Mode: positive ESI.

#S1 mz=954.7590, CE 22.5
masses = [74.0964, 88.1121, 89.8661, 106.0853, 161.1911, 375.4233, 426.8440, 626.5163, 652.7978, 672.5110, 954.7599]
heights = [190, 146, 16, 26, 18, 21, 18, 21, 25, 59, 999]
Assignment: By mass alone: 106.0853 C4H12NO2+, 88.1121 C5H14N+, 74.0964 C4H12N+. Retention time: 14.0 min.

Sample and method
Sample origin: Homo sapiens
Instrument: Thermo Q Exactive Orbitrap
Treatment: untreated control
Material: HepG2 cells
Time: 24 h
Strain: HepG2
Method: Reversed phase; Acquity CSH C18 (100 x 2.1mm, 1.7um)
Sample: variable: Control
Data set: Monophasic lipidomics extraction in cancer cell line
